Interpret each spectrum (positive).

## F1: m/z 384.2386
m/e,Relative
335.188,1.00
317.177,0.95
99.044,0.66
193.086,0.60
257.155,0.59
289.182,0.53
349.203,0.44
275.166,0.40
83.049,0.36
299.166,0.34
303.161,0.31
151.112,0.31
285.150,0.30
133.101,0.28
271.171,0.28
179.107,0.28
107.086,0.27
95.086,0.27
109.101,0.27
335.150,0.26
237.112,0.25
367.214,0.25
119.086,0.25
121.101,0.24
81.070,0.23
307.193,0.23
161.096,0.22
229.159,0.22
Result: Likely formula C20H30O6 ([M+NH4]+, ion C20H34NO6+). It comes off at 9.8 min.
Fragment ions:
  237.112 = C13H17O4+ (C7H17NO2 lost)
  193.086 = C11H13O3+ (C9H21NO3 lost)
  179.107 = C11H15O2+
  161.096 = C11H13O+
  151.112 = C10H15O+
  133.101 = C10H13+
  121.101 = C9H13+
  119.086 = C9H11+
  109.101 = C8H13+
  107.086 = C8H11+
  99.044 = C5H7O2+
  95.086 = C7H11+
  83.049 = C5H7O+
  81.070 = C6H9+

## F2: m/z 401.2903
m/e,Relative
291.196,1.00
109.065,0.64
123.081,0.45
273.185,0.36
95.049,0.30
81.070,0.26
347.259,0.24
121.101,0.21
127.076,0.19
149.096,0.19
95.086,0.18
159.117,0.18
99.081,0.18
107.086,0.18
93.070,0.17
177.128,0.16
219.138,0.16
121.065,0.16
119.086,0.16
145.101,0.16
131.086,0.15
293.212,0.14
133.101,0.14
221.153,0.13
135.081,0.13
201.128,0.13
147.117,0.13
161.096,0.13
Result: Mass differences fit 3 H2O to 347.259. Small ions: 159.117 C12H15+, 149.096 C10H13O+, 147.117 C11H15+, 145.101 C11H13+, 135.081 C9H11O+, 133.101 C10H13+, 131.086 C10H11+, 127.076 C7H11O2+, 123.081 C8H11O+, 121.101 C9H13+, 121.065 C8H9O+, 119.086 C9H11+, 109.065 C7H9O+, 107.086 C8H11+, 99.081 C6H11O+, 95.086 C7H11+, 95.049 C6H7O+, 93.070 C7H9+, 81.070 C6H9+. Tentative formulas, best first: C22H41O6+ (score 0.48, explains 84%). It comes off at 9.8 min.

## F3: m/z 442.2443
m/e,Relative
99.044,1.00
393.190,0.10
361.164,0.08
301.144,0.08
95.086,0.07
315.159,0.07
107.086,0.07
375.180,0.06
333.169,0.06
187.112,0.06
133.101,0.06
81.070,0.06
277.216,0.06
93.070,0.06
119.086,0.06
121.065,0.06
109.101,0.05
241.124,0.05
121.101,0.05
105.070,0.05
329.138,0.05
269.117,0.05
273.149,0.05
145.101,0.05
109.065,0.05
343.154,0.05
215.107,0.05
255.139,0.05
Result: Best ion formula, uncertain: C22H36NO8+. It comes off at 9.8 min.
Fragment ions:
  375.180 = C21H27O6+ (CH9NO2 lost)
  361.164 = C20H25O6+ (C2H11NO2 lost)
  343.154 = C20H23O5+ (C2H13NO3 lost)
  333.169 = C19H25O5+ (C3H11NO3 lost)
  329.138 = C19H21O5+ (C3H15NO3 lost)
  315.159 = C19H23O4+ (C3H13NO4 lost)
  277.216 = C18H29O2+ (C4H7NO6 lost)
  241.124 = C16H17O2+
  215.107 = C14H15O2+
  187.112 = C13H15O+
  145.101 = C11H13+
  133.101 = C10H13+
  121.101 = C9H13+
  121.065 = C8H9O+
  119.086 = C9H11+
  109.101 = C8H13+
  109.065 = C7H9O+
  107.086 = C8H11+
  105.070 = C8H9+
  99.044 = C5H7O2+
  95.086 = C7H11+
  93.070 = C7H9+
  81.070 = C6H9+

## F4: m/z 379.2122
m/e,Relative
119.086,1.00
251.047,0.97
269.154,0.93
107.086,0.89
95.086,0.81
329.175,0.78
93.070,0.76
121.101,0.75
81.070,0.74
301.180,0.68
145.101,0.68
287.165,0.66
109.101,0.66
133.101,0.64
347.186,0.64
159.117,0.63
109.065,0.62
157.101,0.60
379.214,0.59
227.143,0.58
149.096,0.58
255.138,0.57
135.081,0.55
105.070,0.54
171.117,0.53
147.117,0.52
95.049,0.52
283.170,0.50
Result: Likely formula C21H30O6 ([M+H]+, ion C21H31O6+). It comes off at 9.9 min.
Fragment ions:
  379.214 = precursor
  347.186 = C20H27O5+ (CH4O lost)
  329.175 = C20H25O4+ (CH6O2 lost)
  301.180 = C19H25O3+ (C2H6O3 lost)
  287.165 = C18H23O3+ (C3H8O3 lost)
  283.170 = C19H23O2+ (C2H8O4 lost)
  269.154 = C18H21O2+ (C3H10O4 lost)
  227.143 = C16H19O+ (C5H12O5 lost)
  171.117 = C13H15+
  159.117 = C12H15+
  157.101 = C12H13+
  149.096 = C10H13O+
  147.117 = C11H15+
  145.101 = C11H13+
  135.081 = C9H11O+
  133.101 = C10H13+
  121.101 = C9H13+
  119.086 = C9H11+
  109.101 = C8H13+
  109.065 = C7H9O+
  107.086 = C8H11+
  105.070 = C8H9+
  95.086 = C7H11+
  95.049 = C6H7O+
  93.070 = C7H9+
  81.070 = C6H9+

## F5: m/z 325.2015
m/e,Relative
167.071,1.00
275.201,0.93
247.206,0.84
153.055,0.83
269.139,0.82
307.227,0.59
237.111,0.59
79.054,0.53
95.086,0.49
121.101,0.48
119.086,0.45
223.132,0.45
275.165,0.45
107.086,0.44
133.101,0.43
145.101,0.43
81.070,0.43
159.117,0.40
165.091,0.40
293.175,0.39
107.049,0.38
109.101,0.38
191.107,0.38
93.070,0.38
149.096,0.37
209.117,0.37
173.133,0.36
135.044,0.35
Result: Likely formula C18H28O5 ([M+H]+, ion C18H29O5+). It comes off at 9.9 min.
Fragment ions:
  293.175 = C17H25O4+ (CH4O lost)
  275.165 = C17H23O3+ (CH6O2 lost)
  269.139 = C14H21O5+ (C4H8 lost)
  247.206 = C17H27O+ (CH2O4 lost)
  237.111 = C13H17O4+ (C5H12O lost)
  209.117 = C12H17O3+ (C6H12O2 lost)
  191.107 = C12H15O2+ (C6H14O3 lost)
  173.133 = C13H17+ (C5H12O5 lost)
  167.071 = C9H11O3+ (C9H18O2 lost)
  165.091 = C10H13O2+ (C8H16O3 lost)
  159.117 = C12H15+ (C6H14O5 lost)
  153.055 = C8H9O3+ (C10H20O2 lost)
  149.096 = C10H13O+ (C8H16O4 lost)
  145.101 = C11H13+ (C7H16O5 lost)
  135.044 = C8H7O2+ (C10H22O3 lost)
  133.101 = C10H13+ (C8H16O5 lost)
  121.101 = C9H13+
  119.086 = C9H11+
  109.101 = C8H13+
  107.086 = C8H11+
  107.049 = C7H7O+
  95.086 = C7H11+
  93.070 = C7H9+
  81.070 = C6H9+
  79.054 = C6H7+

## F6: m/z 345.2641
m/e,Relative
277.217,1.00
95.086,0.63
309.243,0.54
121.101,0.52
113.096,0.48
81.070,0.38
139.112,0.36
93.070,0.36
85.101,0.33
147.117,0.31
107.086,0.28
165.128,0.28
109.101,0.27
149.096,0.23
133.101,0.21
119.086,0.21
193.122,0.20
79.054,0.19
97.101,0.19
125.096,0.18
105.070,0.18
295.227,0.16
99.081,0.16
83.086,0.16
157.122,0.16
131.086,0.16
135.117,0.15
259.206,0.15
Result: Tentatively the lipid FA 18:1;O3 methyl ester (C19H36O5, [M+H]+). It comes off at 10.0 min.
Fragment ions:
  309.243 = C19H33O3+ (2 H2O lost)
  295.227 = C18H31O3+ (CH6O2 lost)
  277.217 = C18H29O2+ (CH8O3 lost)
  259.206 = C18H27O+ (CH10O4 lost)
  165.128 = C11H17O+ (C8H20O4 lost)
  157.122 = C9H17O2+ (C10H20O3 lost)
  149.096 = C10H13O+ (C9H24O4 lost)
  147.117 = C11H15+ (C8H22O5 lost)
  139.112 = C9H15O+
  135.117 = C10H15+
  133.101 = C10H13+
  131.086 = C10H11+
  125.096 = C8H13O+
  121.101 = C9H13+
  119.086 = C9H11+
  113.096 = C7H13O+
  109.101 = C8H13+
  107.086 = C8H11+
  105.070 = C8H9+
  99.081 = C6H11O+
  97.101 = C7H13+
  95.086 = C7H11+
  93.070 = C7H9+
  85.101 = C6H13+
  83.086 = C6H11+
  81.070 = C6H9+
  79.054 = C6H7+

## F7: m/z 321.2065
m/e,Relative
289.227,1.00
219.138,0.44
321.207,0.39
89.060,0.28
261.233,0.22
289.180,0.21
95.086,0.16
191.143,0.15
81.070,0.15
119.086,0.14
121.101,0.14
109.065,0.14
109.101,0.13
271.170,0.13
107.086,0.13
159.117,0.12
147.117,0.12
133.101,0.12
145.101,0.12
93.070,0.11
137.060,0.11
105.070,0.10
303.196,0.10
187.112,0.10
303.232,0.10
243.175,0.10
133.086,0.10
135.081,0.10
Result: The ion is C19H29O4+. It comes off at 10.1 min.
Fragment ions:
  321.207 = precursor
  303.196 = C19H27O3+ (H2O lost)
  289.180 = C18H25O3+ (CH4O lost)
  271.170 = C18H23O2+ (CH6O2 lost)
  243.175 = C17H23O+ (C2H6O3 lost)
  219.138 = C14H19O2+ (C5H10O2 lost)
  191.143 = C13H19O+ (C6H10O3 lost)
  187.112 = C13H15O+ (C6H14O3 lost)
  159.117 = C12H15+ (C7H14O4 lost)
  147.117 = C11H15+ (C8H14O4 lost)
  145.101 = C11H13+ (C8H16O4 lost)
  137.060 = C8H9O2+ (C11H20O2 lost)
  135.081 = C9H11O+ (C10H18O3 lost)
  133.101 = C10H13+ (C9H16O4 lost)
  121.101 = C9H13+
  119.086 = C9H11+
  109.101 = C8H13+
  109.065 = C7H9O+
  107.086 = C8H11+
  105.070 = C8H9+
  95.086 = C7H11+
  93.070 = C7H9+
  81.070 = C6H9+

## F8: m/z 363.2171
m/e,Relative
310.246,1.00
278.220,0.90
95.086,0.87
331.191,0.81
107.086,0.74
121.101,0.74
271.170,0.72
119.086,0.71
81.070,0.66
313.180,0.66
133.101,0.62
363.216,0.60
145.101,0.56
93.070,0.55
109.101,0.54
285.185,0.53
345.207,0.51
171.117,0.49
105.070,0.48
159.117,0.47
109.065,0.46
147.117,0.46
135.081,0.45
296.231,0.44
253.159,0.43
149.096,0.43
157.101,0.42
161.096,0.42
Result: Likely formula C21H30O5 ([M+H]+, ion C21H31O5+). It comes off at 10.1 min.
Fragment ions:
  363.216 = precursor
  345.207 = C21H29O4+ (H2O lost)
  331.191 = C20H27O4+ (CH4O lost)
  313.180 = C20H25O3+ (CH6O2 lost)
  285.185 = C19H25O2+ (C2H6O3 lost)
  271.170 = C18H23O2+ (C3H8O3 lost)
  253.159 = C18H21O+ (C3H10O4 lost)
  171.117 = C13H15+ (C8H16O5 lost)
  161.096 = C11H13O+
  159.117 = C12H15+
  157.101 = C12H13+
  149.096 = C10H13O+
  147.117 = C11H15+
  145.101 = C11H13+
  135.081 = C9H11O+
  133.101 = C10H13+
  121.101 = C9H13+
  119.086 = C9H11+
  109.101 = C8H13+
  109.065 = C7H9O+
  107.086 = C8H11+
  105.070 = C8H9+
  95.086 = C7H11+
  93.070 = C7H9+
  81.070 = C6H9+

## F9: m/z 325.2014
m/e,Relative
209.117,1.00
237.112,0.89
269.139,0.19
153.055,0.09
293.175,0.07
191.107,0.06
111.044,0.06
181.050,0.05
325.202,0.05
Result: Likely formula C18H28O5 ([M+H]+, ion C18H29O5+). It comes off at 10.2 min.
Fragment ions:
  325.202 = precursor
  293.175 = C17H25O4+ (CH4O lost)
  269.139 = C14H21O5+ (C4H8 lost)
  237.112 = C13H17O4+ (C5H12O lost)
  209.117 = C12H17O3+ (C6H12O2 lost)
  191.107 = C12H15O2+ (C6H14O3 lost)
  181.050 = C9H9O4+ (C9H20O lost)
  153.055 = C8H9O3+ (C10H20O2 lost)
  111.044 = C6H7O2+

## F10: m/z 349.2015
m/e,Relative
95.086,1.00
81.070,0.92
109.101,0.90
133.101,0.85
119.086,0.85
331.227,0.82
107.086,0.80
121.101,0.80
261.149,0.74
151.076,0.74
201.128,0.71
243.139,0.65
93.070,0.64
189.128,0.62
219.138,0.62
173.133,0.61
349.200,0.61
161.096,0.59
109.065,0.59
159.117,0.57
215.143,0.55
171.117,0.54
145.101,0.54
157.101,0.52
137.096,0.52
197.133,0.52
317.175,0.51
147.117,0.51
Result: Likely formula C20H28O5 ([M+H]+, ion C20H29O5+). It comes off at 10.2 min.
Fragment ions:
  349.200 = precursor
  317.175 = C19H25O4+ (CH4O lost)
  261.149 = C16H21O3+ (C4H8O2 lost)
  243.139 = C16H19O2+ (C4H10O3 lost)
  219.138 = C14H19O2+ (C6H10O3 lost)
  215.143 = C15H19O+ (C5H10O4 lost)
  201.128 = C14H17O+ (C6H12O4 lost)
  197.133 = C15H17+ (C5H12O5 lost)
  189.128 = C13H17O+ (C7H12O4 lost)
  173.133 = C13H17+ (C7H12O5 lost)
  171.117 = C13H15+ (C7H14O5 lost)
  161.096 = C11H13O+ (C9H16O4 lost)
  159.117 = C12H15+ (C8H14O5 lost)
  157.101 = C12H13+ (C8H16O5 lost)
  151.076 = C9H11O2+ (C11H18O3 lost)
  147.117 = C11H15+
  145.101 = C11H13+
  137.096 = C9H13O+
  133.101 = C10H13+
  121.101 = C9H13+
  119.086 = C9H11+
  109.101 = C8H13+
  109.065 = C7H9O+
  107.086 = C8H11+
  95.086 = C7H11+
  93.070 = C7H9+
  81.070 = C6H9+

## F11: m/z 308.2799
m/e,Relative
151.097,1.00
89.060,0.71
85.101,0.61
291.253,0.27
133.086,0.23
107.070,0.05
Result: Tentatively 2-[2-(2-decoxyethoxy)ethoxy]ethanol, CCCCCCCCCCOCCOCCOCCO or a related isomer (C16H34O4, [M+NH4]+). It comes off at 10.2 min.
Fragment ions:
  291.253 = C16H35O4+ (NH3 lost)
  151.097 = C6H15O4+ (C10H23N lost)
  107.070 = C4H11O3+
  85.101 = C6H13+
Candidates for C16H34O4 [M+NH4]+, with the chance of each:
  2-[2-(2-decoxyethoxy)ethoxy]ethanol, CCCCCCCCCCOCCOCCOCCO: 56%
  2-[2-[2-(8-methylnonoxy)ethoxy]ethoxy]ethanol, CC(C)CCCCCCCOCCOCCOCCO: 11%
  something else: 33%

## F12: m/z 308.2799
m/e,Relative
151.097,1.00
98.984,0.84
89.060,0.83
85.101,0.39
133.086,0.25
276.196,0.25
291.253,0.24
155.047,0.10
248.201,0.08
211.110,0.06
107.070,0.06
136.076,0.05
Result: Tentatively 2-[2-(2-decoxyethoxy)ethoxy]ethanol, CCCCCCCCCCOCCOCCOCCO or a related isomer (C16H34O4, [M+NH4]+). Likely class: Organooxygen compounds. It comes off at 10.3 min.
Fragment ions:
  291.253 = C16H35O4+ (NH3 lost)
  151.097 = C6H15O4+ (C10H23N lost)
  107.070 = C4H11O3+
  85.101 = C6H13+
Candidates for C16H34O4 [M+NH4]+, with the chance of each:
  2-[2-(2-decoxyethoxy)ethoxy]ethanol, CCCCCCCCCCOCCOCCOCCO: 52%
  2-[2-[2-(8-methylnonoxy)ethoxy]ethoxy]ethanol, CC(C)CCCCCCCOCCOCCOCCO: 11%
  something else: 37%

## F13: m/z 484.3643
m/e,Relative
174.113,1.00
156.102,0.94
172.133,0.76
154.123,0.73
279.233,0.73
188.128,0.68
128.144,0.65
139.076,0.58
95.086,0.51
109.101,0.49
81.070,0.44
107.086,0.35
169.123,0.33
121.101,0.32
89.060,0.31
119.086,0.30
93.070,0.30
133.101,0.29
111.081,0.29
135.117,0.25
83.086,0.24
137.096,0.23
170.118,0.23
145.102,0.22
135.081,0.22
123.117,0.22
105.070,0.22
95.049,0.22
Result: Best ion formula, uncertain: C27H50NO6+. It comes off at 10.3 min.
Fragment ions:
  279.233 = C18H31O2+
  188.128 = C9H18NO3+
  174.113 = C8H16NO3+
  172.133 = C9H18NO2+
  170.118 = C9H16NO2+
  169.123 = C10H17O2+
  156.102 = C8H14NO2+
  154.123 = C9H16NO+
  145.102 = C11H13+
  139.076 = C8H11O2+
  137.096 = C9H13O+
  135.117 = C10H15+
  135.081 = C9H11O+
  133.101 = C10H13+
  128.144 = C8H18N+
  123.117 = C9H15+
  121.101 = C9H13+
  119.086 = C9H11+
  111.081 = C7H11O+
  109.101 = C8H13+
  107.086 = C8H11+
  105.070 = C8H9+
  95.086 = C7H11+
  95.049 = C6H7O+
  93.070 = C7H9+
  83.086 = C6H11+
  81.070 = C6H9+

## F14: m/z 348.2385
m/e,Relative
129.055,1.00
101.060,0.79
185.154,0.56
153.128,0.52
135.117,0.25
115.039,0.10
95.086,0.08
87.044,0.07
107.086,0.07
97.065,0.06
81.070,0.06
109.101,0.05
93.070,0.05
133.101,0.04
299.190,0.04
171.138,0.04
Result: Tentatively 6-(5-hexoxy-5-oxopentanoyl)oxyhexanoic acid, CCCCCCOC(=O)CCCC(=O)OCCCCCC(=O)O or a related isomer (C17H30O6, [M+NH4]+). Likely class: Fatty Acyls. It comes off at 10.4 min.
Fragment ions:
  185.154 = C11H21O2+ (C6H13NO4 lost)
  171.138 = C10H19O2+ (C7H15NO4 lost)
  153.128 = C10H17O+ (C7H17NO5 lost)
  135.117 = C10H15+
  133.101 = C10H13+
  129.055 = C6H9O3+
  115.039 = C5H7O3+
  109.101 = C8H13+
  107.086 = C8H11+
  101.060 = C5H9O2+
  97.065 = C6H9O+
  95.086 = C7H11+
  93.070 = C7H9+
  87.044 = C4H7O2+
  81.070 = C6H9+

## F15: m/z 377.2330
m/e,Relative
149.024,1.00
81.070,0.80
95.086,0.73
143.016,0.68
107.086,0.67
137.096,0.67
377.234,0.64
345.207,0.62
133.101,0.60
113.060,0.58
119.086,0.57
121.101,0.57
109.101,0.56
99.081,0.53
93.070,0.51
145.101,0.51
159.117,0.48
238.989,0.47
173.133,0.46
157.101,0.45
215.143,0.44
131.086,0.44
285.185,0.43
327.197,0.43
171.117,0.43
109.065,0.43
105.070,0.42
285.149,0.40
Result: Likely formula C22H32O5 ([M+H]+, ion C22H33O5+). It comes off at 10.4 min.
Fragment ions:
  377.234 = precursor
  345.207 = C21H29O4+ (CH4O lost)
  285.185 = C19H25O2+ (C3H8O3 lost)
  215.143 = C15H19O+ (C7H14O4 lost)
  173.133 = C13H17+
  171.117 = C13H15+
  159.117 = C12H15+
  157.101 = C12H13+
  149.024 = C8H5O3+
  145.101 = C11H13+
  137.096 = C9H13O+
  133.101 = C10H13+
  131.086 = C10H11+
  121.101 = C9H13+
  119.086 = C9H11+
  113.060 = C6H9O2+
  109.101 = C8H13+
  109.065 = C7H9O+
  107.086 = C8H11+
  105.070 = C8H9+
  99.081 = C6H11O+
  95.086 = C7H11+
  93.070 = C7H9+
  81.070 = C6H9+

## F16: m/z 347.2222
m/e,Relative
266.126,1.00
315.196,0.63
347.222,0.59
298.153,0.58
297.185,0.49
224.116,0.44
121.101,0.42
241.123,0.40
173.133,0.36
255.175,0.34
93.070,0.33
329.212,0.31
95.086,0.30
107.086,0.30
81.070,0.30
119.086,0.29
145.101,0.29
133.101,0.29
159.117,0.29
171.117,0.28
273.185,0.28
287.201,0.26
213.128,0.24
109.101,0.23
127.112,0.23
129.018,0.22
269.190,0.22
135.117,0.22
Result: The ion is C21H31O4+. It comes off at 10.4 min.
Fragment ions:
  347.222 = precursor
  329.212 = C21H29O3+ (H2O lost)
  315.196 = C20H27O3+ (CH4O lost)
  297.185 = C20H25O2+ (CH6O2 lost)
  287.201 = C19H27O2+ (C2H4O2 lost)
  273.185 = C18H25O2+ (C3H6O2 lost)
  269.190 = C19H25O+ (C2H6O3 lost)
  255.175 = C18H23O+ (C3H8O3 lost)
  213.128 = C15H17O+ (C6H14O3 lost)
  173.133 = C13H17+ (C8H14O4 lost)
  171.117 = C13H15+ (C8H16O4 lost)
  159.117 = C12H15+ (C9H16O4 lost)
  145.101 = C11H13+
  135.117 = C10H15+
  133.101 = C10H13+
  129.018 = C5H5O4+
  127.112 = C8H15O+
  121.101 = C9H13+
  119.086 = C9H11+
  109.101 = C8H13+
  107.086 = C8H11+
  95.086 = C7H11+
  93.070 = C7H9+
  81.070 = C6H9+

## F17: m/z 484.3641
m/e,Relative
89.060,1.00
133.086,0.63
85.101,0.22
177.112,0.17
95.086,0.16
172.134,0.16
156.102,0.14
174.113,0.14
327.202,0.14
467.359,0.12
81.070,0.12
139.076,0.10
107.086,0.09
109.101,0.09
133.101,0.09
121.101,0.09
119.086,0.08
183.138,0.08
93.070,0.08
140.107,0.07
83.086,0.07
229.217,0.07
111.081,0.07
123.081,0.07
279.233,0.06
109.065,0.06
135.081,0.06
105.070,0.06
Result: Likely formula C27H49NO6 ([M+H]+, ion C27H50NO6+). A better scan would help confirm this. It comes off at 10.4 min.
Fragment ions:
  279.233 = C18H31O2+
  229.217 = C14H29O2+
  183.138 = C11H19O2+
  174.113 = C8H16NO3+
  172.134 = C9H18NO2+
  156.102 = C8H14NO2+
  140.107 = C8H14NO+
  139.076 = C8H11O2+
  135.081 = C9H11O+
  133.101 = C10H13+
  123.081 = C8H11O+
  121.101 = C9H13+
  119.086 = C9H11+
  111.081 = C7H11O+
  109.101 = C8H13+
  109.065 = C7H9O+
  107.086 = C8H11+
  105.070 = C8H9+
  95.086 = C7H11+
  93.070 = C7H9+
  85.101 = C6H13+
  83.086 = C6H11+
  81.070 = C6H9+

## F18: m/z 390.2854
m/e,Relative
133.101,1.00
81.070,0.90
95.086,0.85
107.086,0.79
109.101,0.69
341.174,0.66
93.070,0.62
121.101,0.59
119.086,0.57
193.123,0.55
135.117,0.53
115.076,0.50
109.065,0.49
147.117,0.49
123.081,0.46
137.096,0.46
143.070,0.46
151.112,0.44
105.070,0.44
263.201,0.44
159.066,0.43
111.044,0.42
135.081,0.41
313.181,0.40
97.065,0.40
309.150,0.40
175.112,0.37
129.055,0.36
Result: Likely formula C20H36O6 ([M+NH4]+, ion C20H40NO6+). It comes off at 10.5 min.
Fragment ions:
  263.201 = C17H27O2+ (C3H13NO4 lost)
  193.123 = C12H17O2+ (C8H23NO4 lost)
  175.112 = C12H15O+
  159.066 = C7H11O4+
  151.112 = C10H15O+
  147.117 = C11H15+
  143.070 = C7H11O3+
  137.096 = C9H13O+
  135.117 = C10H15+
  135.081 = C9H11O+
  133.101 = C10H13+
  129.055 = C6H9O3+
  123.081 = C8H11O+
  121.101 = C9H13+
  119.086 = C9H11+
  115.076 = C6H11O2+
  111.044 = C6H7O2+
  109.101 = C8H13+
  109.065 = C7H9O+
  107.086 = C8H11+
  105.070 = C8H9+
  97.065 = C6H9O+
  95.086 = C7H11+
  93.070 = C7H9+
  81.070 = C6H9+

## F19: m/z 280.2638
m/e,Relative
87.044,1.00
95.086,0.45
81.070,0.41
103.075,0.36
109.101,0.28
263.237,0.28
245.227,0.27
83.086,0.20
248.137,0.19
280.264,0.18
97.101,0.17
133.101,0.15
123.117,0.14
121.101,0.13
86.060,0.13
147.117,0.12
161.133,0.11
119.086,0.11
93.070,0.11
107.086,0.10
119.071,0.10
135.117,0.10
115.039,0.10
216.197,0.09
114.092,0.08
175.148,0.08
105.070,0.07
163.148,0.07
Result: The ion is C18H34NO+. It comes off at 10.6 min.
Fragment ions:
  280.264 = precursor
  263.237 = C18H31O+ (NH3 lost)
  245.227 = C18H29+ (H2O + NH3 lost)
  163.148 = C12H19+ (C6H15NO lost)
  147.117 = C11H15+ (C7H19NO lost)
  135.117 = C10H15+ (C8H19NO lost)
  133.101 = C10H13+ (C8H21NO lost)
  123.117 = C9H15+ (C9H19NO lost)
  121.101 = C9H13+ (C9H21NO lost)
  119.086 = C9H11+ (C9H23NO lost)
  114.092 = C6H12NO+ (C12H22 lost)
  109.101 = C8H13+ (C10H21NO lost)
  107.086 = C8H11+ (C10H23NO lost)
  105.070 = C8H9+ (C10H25NO lost)
  97.101 = C7H13+ (C11H21NO lost)
  95.086 = C7H11+ (C11H23NO lost)
  93.070 = C7H9+ (C11H25NO lost)
  86.060 = C4H8NO+ (C14H26 lost)
  83.086 = C6H11+ (C12H23NO lost)
  81.070 = C6H9+ (C12H25NO lost)

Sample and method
Source given for the study: environmental samples
Mass spectrometer: Q Exactive
Study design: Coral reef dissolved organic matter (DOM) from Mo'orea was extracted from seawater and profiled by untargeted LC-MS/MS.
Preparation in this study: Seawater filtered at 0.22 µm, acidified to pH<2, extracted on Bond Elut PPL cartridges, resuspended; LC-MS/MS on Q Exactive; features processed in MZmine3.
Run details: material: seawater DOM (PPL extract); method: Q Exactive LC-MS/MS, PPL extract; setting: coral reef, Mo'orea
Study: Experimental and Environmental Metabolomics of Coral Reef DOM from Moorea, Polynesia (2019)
